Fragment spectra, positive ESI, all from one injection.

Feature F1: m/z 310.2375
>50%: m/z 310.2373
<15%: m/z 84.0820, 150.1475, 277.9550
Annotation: Tentative composition C18H32NO3+. A better scan would help confirm this. Observed at 2.9 min.

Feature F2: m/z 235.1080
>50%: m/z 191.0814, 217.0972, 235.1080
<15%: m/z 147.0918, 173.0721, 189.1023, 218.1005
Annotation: Neutral losses: H2O to 217.0972, CH2O2 to 189.1023. Fragments: 217.0972 C12H13N2O2+, 191.0814 C10H11N2O2+, 189.1023 C11H13N2O+. Tentatively 4-(2-hydroxyethyl)-6,7-dimethyl-1H-quinoxaline-2,3-dione, Cc1cc2[nH]c(=O)c(=O)n(CCO)c2cc1C (C12H14N2O3, [M+H]+). Observed at 2.9 min.
Candidates for C12H14N2O3 [M+H]+, with the chance of each: 56% 4-(2-hydroxyethyl)-6,7-dimethyl-1H-quinoxaline-2,3-dione, Cc1cc2[nH]c(=O)c(=O)n(CCO)c2cc1C; 44% other

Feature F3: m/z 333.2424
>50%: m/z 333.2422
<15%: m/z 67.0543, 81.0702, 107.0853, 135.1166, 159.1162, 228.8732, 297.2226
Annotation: Neutral losses: 2 H2O to 297.2226. Likely formula C21H32O3 ([M+H]+, ion C21H33O3+). Observed at 2.9 min.
Candidates for C21H32O3 [M+H]+, with the chance of each: 30% 17alpha-hydroxypregnenolone, CC(=O)C1(O)CCC2C3CC=C4CC(O)CCC4(C)C3CCC21C; 9% oxymetholone, CC12CC(=CO)C(=O)CC1CCC1C2CCC2(C)C1CCC2(C)O; 8% Alfaxalone, CC(=O)C1CCC2C3CCC4CC(O)CCC4(C)C3C(=O)CC12C; 8% 21-Hydroxypregnenolone, CC12CCC(O)CC1=CCC1C2CCC2(C)C(C(=O)CO)CCC12; 4% CC(=O)C1(O)CCC2(C)C(CCC3C4CCC(=O)C4(C)CCC32)C1; 41% other

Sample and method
Species: Rattus
Instrument: Q Exactive
Preparation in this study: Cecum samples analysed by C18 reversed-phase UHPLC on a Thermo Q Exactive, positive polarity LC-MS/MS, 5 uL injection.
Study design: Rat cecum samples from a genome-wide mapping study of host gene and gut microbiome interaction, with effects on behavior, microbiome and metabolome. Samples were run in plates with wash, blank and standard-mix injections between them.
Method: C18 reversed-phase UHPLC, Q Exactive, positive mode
Material: cecum
Study: SEED - Rat Cecum
